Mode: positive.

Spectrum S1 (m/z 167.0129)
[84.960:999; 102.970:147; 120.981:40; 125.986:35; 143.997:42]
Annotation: Likely inorganic or metal-containing ion. It comes off at 4.0 min.

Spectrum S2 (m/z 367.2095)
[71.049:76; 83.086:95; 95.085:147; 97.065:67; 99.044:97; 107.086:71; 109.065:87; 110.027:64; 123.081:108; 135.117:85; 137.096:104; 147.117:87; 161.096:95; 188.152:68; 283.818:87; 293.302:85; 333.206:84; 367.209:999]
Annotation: Ion C18H32NaO6+, likely [M+Na]+ of C18H32O6; structure open. This ion alone may not settle the call. It comes off at 4.1 min.
Peak formulas, by exact mass: 71.049 C4H7O+ | 83.086 C6H11+ | 95.085 C7H11+ | 97.065 C6H9O+ | 99.044 C5H7O2+ | 107.086 C8H11+ | 109.065 C7H9O+ | 123.081 C8H11O+ | 135.117 C10H15+ | 137.096 C9H13O+ | 147.117 C11H15+ | 161.096 C11H13O+ | 367.209 precursor

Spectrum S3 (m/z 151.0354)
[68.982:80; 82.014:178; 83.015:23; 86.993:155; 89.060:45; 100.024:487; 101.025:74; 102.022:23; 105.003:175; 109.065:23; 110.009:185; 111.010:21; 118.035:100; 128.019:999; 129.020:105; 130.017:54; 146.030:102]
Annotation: Likely magnesium adduct ion: MgC5H7N2O2+. It comes off at 4.2 min.

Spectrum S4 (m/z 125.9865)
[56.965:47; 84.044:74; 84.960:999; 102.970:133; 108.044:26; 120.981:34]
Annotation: Likely calcium adduct ion: CaC3H4NO2+. It comes off at 4.2 min.

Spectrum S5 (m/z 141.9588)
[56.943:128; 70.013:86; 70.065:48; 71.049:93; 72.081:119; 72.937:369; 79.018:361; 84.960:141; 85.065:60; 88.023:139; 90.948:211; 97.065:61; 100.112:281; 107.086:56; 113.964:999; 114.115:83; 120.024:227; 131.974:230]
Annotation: Likely iron adduct ion: FeC3H4NO2+. It comes off at 4.2 min.

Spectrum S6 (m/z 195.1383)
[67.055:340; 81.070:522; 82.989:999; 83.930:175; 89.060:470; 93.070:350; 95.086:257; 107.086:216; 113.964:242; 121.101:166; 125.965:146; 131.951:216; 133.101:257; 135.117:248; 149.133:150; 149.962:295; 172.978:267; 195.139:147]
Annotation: The ion is C12H19O2+. It comes off at 4.2 min.
Peak formulas, by exact mass: 67.055 C5H7+ | 81.070 C6H9+ | 93.070 C7H9+ | 95.086 C7H11+ | 107.086 C8H11+ | 121.101 C9H13+ | 133.101 C10H13+ | 135.117 C10H15+ | 149.133 C11H17+ | 195.139 precursor

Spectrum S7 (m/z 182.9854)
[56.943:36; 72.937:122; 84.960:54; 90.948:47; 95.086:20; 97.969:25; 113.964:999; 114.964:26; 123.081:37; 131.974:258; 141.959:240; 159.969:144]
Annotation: Likely inorganic or metal-containing ion. It comes off at 4.2 min.

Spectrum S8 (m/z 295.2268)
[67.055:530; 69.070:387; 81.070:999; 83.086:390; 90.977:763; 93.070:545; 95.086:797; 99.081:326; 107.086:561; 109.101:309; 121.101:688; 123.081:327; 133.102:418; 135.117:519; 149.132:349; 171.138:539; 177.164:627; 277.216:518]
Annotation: Ion C18H31O3+, likely [M+H]+ of C18H30O3; structure open. It comes off at 4.3 min.
Peak formulas, by exact mass: 67.055 C5H7+ | 69.070 C5H9+ | 81.070 C6H9+ | 83.086 C6H11+ | 93.070 C7H9+ | 95.086 C7H11+ | 99.081 C6H11O+ | 107.086 C8H11+ | 109.101 C8H13+ | 121.101 C9H13+ | 123.081 C8H11O+ | 133.102 C10H13+ | 135.117 C10H15+ | 149.132 C11H17+ | 171.138 C10H19O2+ | 177.164 C13H21+ | 277.216 C18H29O2+

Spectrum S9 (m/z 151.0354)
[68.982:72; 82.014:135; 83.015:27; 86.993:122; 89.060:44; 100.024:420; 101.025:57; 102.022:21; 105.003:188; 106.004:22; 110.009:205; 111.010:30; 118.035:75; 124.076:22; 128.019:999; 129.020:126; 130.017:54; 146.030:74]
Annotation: Likely magnesium adduct ion: MgC5H7N2O2+. It comes off at 4.4 min.

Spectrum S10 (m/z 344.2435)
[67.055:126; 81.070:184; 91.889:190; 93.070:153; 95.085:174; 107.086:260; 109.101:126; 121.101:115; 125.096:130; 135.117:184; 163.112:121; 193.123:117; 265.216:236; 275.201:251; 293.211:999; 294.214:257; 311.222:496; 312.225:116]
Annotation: Best ion formula, uncertain: C18H34NO5+. It comes off at 4.5 min.

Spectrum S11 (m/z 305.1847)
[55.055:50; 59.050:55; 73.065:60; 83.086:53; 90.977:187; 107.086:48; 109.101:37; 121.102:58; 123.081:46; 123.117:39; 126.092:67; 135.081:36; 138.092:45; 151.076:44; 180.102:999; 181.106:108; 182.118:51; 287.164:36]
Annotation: Fragments with one fitting formula: 126.092 C7H12NO+, 121.102 C9H13+, 83.086 C6H11+, 73.065 C4H9O+, 59.050 C3H7O+, 55.055 C4H7+. It comes off at 4.5 min.

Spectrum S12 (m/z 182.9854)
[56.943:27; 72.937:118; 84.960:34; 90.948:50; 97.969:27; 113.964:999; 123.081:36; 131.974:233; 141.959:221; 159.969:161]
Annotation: Likely inorganic or metal-containing ion. It comes off at 4.6 min.

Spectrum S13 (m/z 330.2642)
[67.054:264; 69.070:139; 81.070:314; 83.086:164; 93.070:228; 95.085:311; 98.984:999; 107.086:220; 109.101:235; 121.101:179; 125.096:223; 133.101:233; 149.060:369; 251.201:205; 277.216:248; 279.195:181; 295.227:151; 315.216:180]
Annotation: Ion C18H36NO4+, likely [M+NH4]+ of C18H32O4; structure open. It comes off at 4.6 min.
Peak formulas, by exact mass: 67.054 C5H7+ | 69.070 C5H9+ | 81.070 C6H9+ | 83.086 C6H11+ | 93.070 C7H9+ | 95.085 C7H11+ | 107.086 C8H11+ | 109.101 C8H13+ | 121.101 C9H13+ | 125.096 C8H13O+ | 133.101 C10H13+ | 149.060 C9H9O2+ | 251.201 C16H27O2+ | 277.216 C18H29O2+ | 295.227 C18H31O3+

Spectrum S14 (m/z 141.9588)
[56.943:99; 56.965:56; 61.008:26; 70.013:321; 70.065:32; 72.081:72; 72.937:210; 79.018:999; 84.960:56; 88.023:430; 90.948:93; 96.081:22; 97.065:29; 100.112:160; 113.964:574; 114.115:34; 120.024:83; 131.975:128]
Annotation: Likely iron adduct ion: FeC3H4NO2+. This scan alone may not settle the call. It comes off at 4.6 min.

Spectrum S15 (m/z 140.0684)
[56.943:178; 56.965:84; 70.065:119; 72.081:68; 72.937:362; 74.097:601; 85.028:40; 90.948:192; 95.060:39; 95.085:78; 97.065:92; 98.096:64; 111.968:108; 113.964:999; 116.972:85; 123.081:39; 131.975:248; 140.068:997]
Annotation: Best ion formula, uncertain: C5H11NNaO2+. This spectrum alone may not be enough to confirm it. Some main peaks are unassigned, so the spectrum may be mixed. It comes off at 4.6 min.

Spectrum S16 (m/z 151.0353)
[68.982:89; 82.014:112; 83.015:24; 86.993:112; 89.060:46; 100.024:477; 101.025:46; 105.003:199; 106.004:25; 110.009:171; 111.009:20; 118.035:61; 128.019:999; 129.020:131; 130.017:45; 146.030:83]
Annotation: Likely magnesium adduct ion: MgC5H7N2O2+. It comes off at 4.7 min.

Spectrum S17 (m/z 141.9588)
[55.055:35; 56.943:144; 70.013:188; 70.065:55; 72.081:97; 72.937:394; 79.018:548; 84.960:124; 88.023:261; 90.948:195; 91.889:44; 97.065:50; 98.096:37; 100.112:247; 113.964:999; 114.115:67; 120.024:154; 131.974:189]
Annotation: Likely iron adduct ion: FeC3H4NO2+. It comes off at 4.8 min.

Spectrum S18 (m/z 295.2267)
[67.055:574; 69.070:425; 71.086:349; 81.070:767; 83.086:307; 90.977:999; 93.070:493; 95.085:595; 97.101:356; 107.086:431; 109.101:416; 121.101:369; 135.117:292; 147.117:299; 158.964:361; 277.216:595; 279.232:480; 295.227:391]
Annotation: Ion C18H31O3+, likely [M+H]+ of C18H30O3; structure open. It comes off at 4.8 min.
Peak formulas, by exact mass: 67.055 C5H7+ | 69.070 C5H9+ | 71.086 C5H11+ | 81.070 C6H9+ | 83.086 C6H11+ | 93.070 C7H9+ | 95.085 C7H11+ | 97.101 C7H13+ | 107.086 C8H11+ | 109.101 C8H13+ | 121.101 C9H13+ | 135.117 C10H15+ | 147.117 C11H15+ | 277.216 C18H29O2+ | 295.227 precursor

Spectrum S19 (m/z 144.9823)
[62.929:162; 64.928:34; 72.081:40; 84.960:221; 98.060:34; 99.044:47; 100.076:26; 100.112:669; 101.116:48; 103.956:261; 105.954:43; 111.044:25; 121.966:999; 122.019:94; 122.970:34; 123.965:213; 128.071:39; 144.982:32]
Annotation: Likely inorganic or metal-containing ion. This scan alone may not settle the call. It comes off at 4.9 min.

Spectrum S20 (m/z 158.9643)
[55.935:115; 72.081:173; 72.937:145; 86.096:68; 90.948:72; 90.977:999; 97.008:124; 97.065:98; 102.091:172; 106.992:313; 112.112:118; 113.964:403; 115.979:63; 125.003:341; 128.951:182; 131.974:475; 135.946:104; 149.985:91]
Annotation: Likely inorganic or metal-containing ion. This scan alone may not settle the call. It comes off at 4.9 min.

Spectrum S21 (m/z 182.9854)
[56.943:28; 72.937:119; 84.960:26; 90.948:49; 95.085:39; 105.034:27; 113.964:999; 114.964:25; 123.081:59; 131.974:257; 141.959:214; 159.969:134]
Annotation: Likely inorganic or metal-containing ion. It comes off at 4.9 min.

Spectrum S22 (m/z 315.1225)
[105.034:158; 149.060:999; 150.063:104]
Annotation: Likely Diethylene glycol dibenzoate, O=C(OCCOCCOC(=O)c1ccccc1)c1ccccc1 (C18H18O5, [M+H]+). It comes off at 5.0 min.
Peak formulas, by exact mass: 105.034 C7H5O+ benzoyl | 149.060 C9H9O2+ (*CCOC(=O)c1ccccc1)
Candidates for C18H18O5 [M+H]+, with the chance of each: Diethylene glycol dibenzoate, O=C(OCCOCCOC(=O)c1ccccc1)c1ccccc1: 0.84 | none of these: 0.16

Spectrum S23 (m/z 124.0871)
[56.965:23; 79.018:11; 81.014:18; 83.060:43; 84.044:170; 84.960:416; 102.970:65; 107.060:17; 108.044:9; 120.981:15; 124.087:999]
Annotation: Best ion formula, uncertain: C6H10N3+. This spectrum alone may not be enough to confirm it. It comes off at 5.1 min.

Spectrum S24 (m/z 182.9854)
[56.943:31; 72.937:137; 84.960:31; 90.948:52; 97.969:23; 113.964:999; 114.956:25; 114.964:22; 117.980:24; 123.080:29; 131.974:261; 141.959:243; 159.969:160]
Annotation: Likely inorganic or metal-containing ion. It comes off at 5.1 min.

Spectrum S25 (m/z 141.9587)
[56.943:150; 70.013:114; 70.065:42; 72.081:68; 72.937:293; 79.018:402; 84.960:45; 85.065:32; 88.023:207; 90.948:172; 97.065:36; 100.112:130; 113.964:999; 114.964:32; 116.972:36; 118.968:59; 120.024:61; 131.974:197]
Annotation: Likely inorganic or metal-containing ion. It comes off at 5.1 min.

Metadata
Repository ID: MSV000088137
